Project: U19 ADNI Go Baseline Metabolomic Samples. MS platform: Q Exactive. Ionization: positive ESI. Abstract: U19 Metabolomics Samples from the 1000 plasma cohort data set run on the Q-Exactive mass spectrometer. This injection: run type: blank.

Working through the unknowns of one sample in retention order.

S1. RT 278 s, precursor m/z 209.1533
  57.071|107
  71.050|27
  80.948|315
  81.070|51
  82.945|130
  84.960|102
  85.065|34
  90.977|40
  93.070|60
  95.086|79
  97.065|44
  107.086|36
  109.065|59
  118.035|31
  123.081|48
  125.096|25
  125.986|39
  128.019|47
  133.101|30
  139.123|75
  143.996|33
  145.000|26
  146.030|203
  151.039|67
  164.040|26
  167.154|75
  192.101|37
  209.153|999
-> Composition C13H21O2+; not identified further. This scan alone may not settle the call.

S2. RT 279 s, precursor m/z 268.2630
  55.055|198 C4H7+
  57.071|213 C4H9+
  60.045|217 C2H6NO+
  67.055|78 C5H7+
  69.070|452 C5H9+ (C12H25NO lost)
  71.086|128 C5H11+ (C12H23NO lost)
  80.948|153
  81.070|143 C6H9+ (C11H25NO lost)
  83.086|422 C6H11+ (C11H23NO lost)
  84.089|43
  85.102|100 C6H13+ (C11H21NO lost)
  90.977|134
  95.086|142 C7H11+ (C10H23NO lost)
  97.101|247 C7H13+ (C10H21NO lost)
  100.113|38 C6H14N+ (C11H20O lost)
  107.086|48 C8H11+ (C9H23NO lost)
  109.101|103 C8H13+ (C9H21NO lost)
  111.117|194 C8H15+ (C9H19NO lost)
  121.101|53 C9H13+ (C8H21NO lost)
  123.117|96 C9H15+ (C8H19NO lost)
  125.132|76 C9H17+ (C8H17NO lost)
  135.116|49 C10H15+ (C7H19NO lost)
  139.148|46 C10H19+ (C7H15NO lost)
  141.127|59 C9H17O+ (C8H17N lost)
  226.252|437 C15H32N+ (C2H2O lost)
  227.256|83
  251.200|92
  268.263|999 precursor
-> Best ion formula, uncertain: C17H34NO+.

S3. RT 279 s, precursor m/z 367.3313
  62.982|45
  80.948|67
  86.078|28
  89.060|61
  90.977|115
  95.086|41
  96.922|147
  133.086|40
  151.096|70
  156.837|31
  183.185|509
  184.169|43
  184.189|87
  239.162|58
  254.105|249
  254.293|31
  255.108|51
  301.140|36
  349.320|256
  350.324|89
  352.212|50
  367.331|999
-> Small ions: 133.086 C6H13O3+, 95.086 C7H11+, 89.060 C4H9O2+. Formula: undetermined. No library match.

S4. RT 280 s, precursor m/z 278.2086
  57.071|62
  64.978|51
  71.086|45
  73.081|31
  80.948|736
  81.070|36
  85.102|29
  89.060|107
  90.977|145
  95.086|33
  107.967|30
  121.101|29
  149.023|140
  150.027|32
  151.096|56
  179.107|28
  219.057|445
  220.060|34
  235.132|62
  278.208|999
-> Composition C15H29NNaO2+; not identified further. Another ion of the same compound would help confirm this. Some main peaks are unassigned, so the spectrum may be mixed.

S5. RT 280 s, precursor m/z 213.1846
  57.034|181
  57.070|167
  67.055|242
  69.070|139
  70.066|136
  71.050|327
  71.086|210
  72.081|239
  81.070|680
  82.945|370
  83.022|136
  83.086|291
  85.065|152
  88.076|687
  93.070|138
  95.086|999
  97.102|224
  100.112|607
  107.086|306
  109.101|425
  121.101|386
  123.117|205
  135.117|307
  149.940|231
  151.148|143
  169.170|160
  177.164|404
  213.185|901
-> Mass differences fit 2 H2O to 177.164. Small ions: 123.117 C9H15+, 109.101 C8H13+, 97.102 C7H13+, 95.086 C7H11+, 85.065 C5H9O+, 83.086 C6H11+, 81.070 C6H9+, 71.086 C5H11+, 71.050 C4H7O+, 69.070 C5H9+. Formula: undetermined. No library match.

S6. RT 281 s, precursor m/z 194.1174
  51.941|49
  57.071|393 C4H9+ (C7H7NO2 lost)
  58.066|132 C3H8N+ (C8H8O2 lost)
  80.948|68
  85.946|61
  89.060|87
  93.071|60 C7H9+ (C4H7NO2 lost)
  95.049|48 C6H7O+ (C5H9NO lost)
  102.022|48
  102.949|67
  107.086|46 C8H11+ (C3H5NO2 lost)
  111.081|55 C7H11O+ (C4H5NO lost)
  113.964|132
  125.964|75
  126.972|118
  130.017|183
  131.951|107
  131.974|59
  135.044|401 C8H7O2+ (C3H9N lost)
  135.117|56 C10H15+ (CHNO2 lost)
  139.075|999 C8H11O2+ (C3H5N lost)
  149.060|129 C9H9O2+ (C2H7N lost)
  149.962|133
  154.967|46
  170.973|46
  172.977|118
  177.164|66
  194.117|743 precursor
-> Ion C11H16NO2+, likely [M+H]+ of C11H15NO2; structure open.

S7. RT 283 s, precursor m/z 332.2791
  57.071|113 C4H9+
  59.050|79 C3H7O+
  67.055|71 C5H7+
  69.070|112 C5H9+
  80.948|168
  81.070|86 C6H9+
  82.945|88
  83.086|172 C6H11+
  90.977|105
  93.070|174 C7H9+
  95.086|429 C7H11+
  97.065|94 C6H9O+
  107.070|57 C4H11O3+
  107.086|221 C8H11+
  109.101|332 C8H13+
  111.081|58 C7H11O+
  121.101|244 C9H13+
  125.096|69 C8H13O+
  128.953|253
  135.117|999 C10H15+ (C8H23NO4 lost)
  136.120|104
  149.060|423
  149.132|143 C11H17+ (C7H21NO4 lost)
  153.127|274 C10H17O+ (C8H21NO3 lost)
  191.179|343
  192.182|62
  196.961|86
  209.190|84
-> Ion C18H38NO4+, likely [M+NH4]+ of C18H34O4; structure open.
Ranked candidates for C18H34O4 [M+NH4]+: CC(C)CC(C)(C#CC(C)(CC(C)C)OCCO)OCCO 0.29 | none of these 0.71

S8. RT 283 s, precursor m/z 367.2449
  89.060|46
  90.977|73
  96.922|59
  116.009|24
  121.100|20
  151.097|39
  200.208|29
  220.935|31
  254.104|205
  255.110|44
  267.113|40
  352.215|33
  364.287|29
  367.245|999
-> Composition C19H36NaO5+; not identified further. Another ion of the same compound would help confirm this.

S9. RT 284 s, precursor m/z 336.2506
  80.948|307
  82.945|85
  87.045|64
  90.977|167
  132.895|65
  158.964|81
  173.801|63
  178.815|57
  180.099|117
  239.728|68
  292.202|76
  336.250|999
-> Best ion formula, uncertain: C18H35NNaO3+. Another ion of the same compound would help confirm this.

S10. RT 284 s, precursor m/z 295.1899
  57.071|357 C4H9+
  69.071|59 C5H9+
  80.948|184
  82.945|49
  83.086|156 C6H11+
  85.029|815 C4H5O2+
  90.977|999
  95.086|104 C7H11+
  101.024|252 C4H5O3+ (C13H22O lost)
  109.101|58 C8H13+ (C9H14O4 lost)
  121.101|90 C9H13+ (C8H14O4 lost)
  133.101|107 C10H13+ (C7H14O4 lost)
  135.117|62 C10H15+ (C7H12O4 lost)
  139.112|193 C9H15O+ (C8H12O3 lost)
  158.964|382
  161.096|92 C11H13O+ (C6H14O3 lost)
  165.055|91 C9H9O3+ (C8H18O lost)
  175.111|279 C12H15O+ (C5H12O3 lost)
  179.107|59 C11H15O2+ (C6H12O2 lost)
  193.122|211 C12H17O2+ (C5H10O2 lost)
  203.106|120
  221.117|731 C13H17O3+ (C4H10O lost)
  222.120|114
  226.951|58
  239.127|179 C13H19O4+ (C4H8 lost)
  277.180|46 C17H25O3+ (H2O lost)
  278.208|80
  295.190|131 precursor
-> Best ion formula, uncertain: C17H27O4+.

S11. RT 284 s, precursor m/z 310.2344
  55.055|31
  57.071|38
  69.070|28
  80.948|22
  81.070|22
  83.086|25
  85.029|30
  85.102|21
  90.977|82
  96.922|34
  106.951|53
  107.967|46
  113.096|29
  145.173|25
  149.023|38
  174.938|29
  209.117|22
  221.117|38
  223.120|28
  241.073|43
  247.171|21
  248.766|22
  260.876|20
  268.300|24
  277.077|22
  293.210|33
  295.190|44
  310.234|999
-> Composition C16H33NNaO3+; not identified further. Another ion of the same compound would help confirm this.

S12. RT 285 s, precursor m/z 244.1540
  55.019|31
  55.055|355 C4H7+ (C8H15NO4 lost)
  73.029|188 C3H5O2+ (C9H17NO2 lost)
  83.086|999 C6H11+ (C6H11NO4 lost)
  84.089|78
  90.977|45
  95.086|30
  107.967|68
  155.107|58 C9H15O2+ (C3H7NO2 lost)
  227.127|42 C12H19O4+ (NH3 lost)
-> Tentatively 1,6-Bis(acryloyloxy)hexane, C=CC(=O)OCCCCCCOC(=O)C=C (C12H18O4, [M+NH4]+).
Ranked candidates for C12H18O4 [M+NH4]+: 1,6-Bis(acryloyloxy)hexane, C=CC(=O)OCCCCCCOC(=O)C=C 0.61 | (3-methyl-5-prop-2-enoyloxypentyl) prop-2-enoate, C=CC(=O)OCCC(C)CCOC(=O)C=C 0.07 | 2-prop-2-enoyloxyhexyl prop-2-enoate, C=CC(=O)OCC(CCCC)OC(=O)C=C 0.04 | 5-prop-2-enoyloxyhexyl prop-2-enoate, C=CC(=O)OCCCCC(C)OC(=O)C=C 0.03 | none of these 0.25

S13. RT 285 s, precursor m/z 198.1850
  55.055|23 C4H7+ (C8H17NO lost)
  57.071|32 C4H9+ (C8H15NO lost)
  62.982|68
  69.071|147 C5H9+ (C7H15NO lost)
  70.074|9
  71.086|10 C5H11+ (C7H13NO lost)
  74.097|61 C4H12N+ (C8H12O lost)
  81.070|15 C6H9+ (C6H15NO lost)
  83.086|28 C6H11+ (C6H13NO lost)
  86.060|151 C4H8NO+ (C8H16 lost)
  90.977|38
  100.076|16 C5H10NO+ (C7H14 lost)
  106.992|29
  109.101|10 C8H13+ (C4H11NO lost)
  111.117|81 C8H15+ (C4H9NO lost)
  125.003|44
  128.951|38
  135.945|14
  141.138|81
  146.961|15
  153.138|32
  154.142|11
  158.002|43
  158.154|13 C9H20NO+ (C3H4 lost)
  168.162|15
  170.178|122
  176.013|11
  198.185|999 precursor
-> Best ion formula, uncertain: C12H24NO+. The call may need more than this one scan.

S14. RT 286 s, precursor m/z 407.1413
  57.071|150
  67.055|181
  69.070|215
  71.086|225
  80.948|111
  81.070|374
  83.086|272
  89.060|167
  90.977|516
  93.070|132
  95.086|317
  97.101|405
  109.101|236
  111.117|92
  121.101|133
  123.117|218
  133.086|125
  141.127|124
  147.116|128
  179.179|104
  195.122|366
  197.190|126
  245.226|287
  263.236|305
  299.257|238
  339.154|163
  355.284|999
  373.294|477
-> Small ions: 141.127 C9H17O+, 133.086 C6H13O3+, 123.117 C9H15+, 121.101 C9H13+, 111.117 C8H15+, 109.101 C8H13+, 97.101 C7H13+, 95.086 C7H11+, 93.070 C7H9+, 89.060 C4H9O2+, 83.086 C6H11+, 81.070 C6H9+, 71.086 C5H11+, 69.070 C5H9+. Often a marker: 89.060 (polyethylene glycol unit); isomers are possible. Formula: undetermined. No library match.

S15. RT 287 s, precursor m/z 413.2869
  64.950|20
  64.978|74
  69.034|22
  80.948|132
  81.940|18
  82.945|44
  90.977|185
  115.087|19
  119.086|651 C9H11+
  132.011|20
  135.081|23
  193.947|17
  195.112|18
  220.934|60
  278.892|31
  342.105|27
  413.287|999 precursor
-> Ion C21H42NaO6+, likely [M+Na]+ of C21H42O6; structure open. Another ion of the same compound would help confirm this.

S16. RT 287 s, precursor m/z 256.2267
  55.055|230 C4H7+
  57.071|141 C4H9+ (C11H21NO2 lost)
  67.055|377 C5H7+ (C10H23NO2 lost)
  69.070|682 C5H9+ (C10H21NO2 lost)
  81.070|725 C6H9+ (C9H21NO2 lost)
  83.086|558 C6H11+ (C9H19NO2 lost)
  93.070|139 C7H9+ (C8H21NO2 lost)
  95.086|999 C7H11+ (C8H19NO2 lost)
  97.101|670 C7H13+ (C8H17NO2 lost)
  107.086|137 C8H11+ (C7H19NO2 lost)
  109.101|497 C8H13+ (C7H17NO2 lost)
  111.117|250 C8H15+ (C7H15NO2 lost)
  119.086|151 C9H11+ (C6H19NO2 lost)
  121.101|405 C9H13+ (C6H17NO2 lost)
  123.117|286 C9H15+ (C6H15NO2 lost)
  125.096|104 C8H13O+ (C7H17NO lost)
  133.101|250 C10H13+ (C5H17NO2 lost)
  135.117|130 C10H15+ (C5H15NO2 lost)
  137.096|102 C9H13O+ (C6H17NO lost)
  137.132|159 C10H17+ (C5H13NO2 lost)
  139.111|176 C9H15O+ (C6H15NO lost)
  147.117|232
  151.111|108
  161.132|101 C12H17+ (C3H13NO2 lost)
  203.179|493 C15H23+ (2 H2O + NH3 lost)
  221.190|282 C15H25O+ (H2O + NH3 lost)
  239.200|113 C15H27O2+ (NH3 lost)
  256.227|227 precursor
-> Ion C15H30NO2+, likely [M+NH4]+ of C15H26O2; structure open.

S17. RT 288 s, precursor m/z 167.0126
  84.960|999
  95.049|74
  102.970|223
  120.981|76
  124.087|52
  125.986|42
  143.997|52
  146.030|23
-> Likely inorganic or metal-containing ion.

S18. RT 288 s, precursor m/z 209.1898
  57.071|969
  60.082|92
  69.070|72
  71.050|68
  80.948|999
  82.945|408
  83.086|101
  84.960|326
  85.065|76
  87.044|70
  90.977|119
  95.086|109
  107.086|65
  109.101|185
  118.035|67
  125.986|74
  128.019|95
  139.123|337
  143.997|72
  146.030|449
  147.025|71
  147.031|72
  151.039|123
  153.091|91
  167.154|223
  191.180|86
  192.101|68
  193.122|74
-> Ion C14H25O+, likely [M+H]+ of C14H24O; structure open. Some main peaks are unassigned, so the spectrum may be mixed.

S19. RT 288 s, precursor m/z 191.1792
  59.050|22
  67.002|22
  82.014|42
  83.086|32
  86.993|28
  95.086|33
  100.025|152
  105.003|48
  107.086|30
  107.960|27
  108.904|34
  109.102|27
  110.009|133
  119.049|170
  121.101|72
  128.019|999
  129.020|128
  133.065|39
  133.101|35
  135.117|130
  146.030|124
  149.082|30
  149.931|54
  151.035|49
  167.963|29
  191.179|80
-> Best ion formula, uncertain: C14H23+. This scan alone may not settle the call. Some main peaks are unassigned, so the spectrum may be mixed.
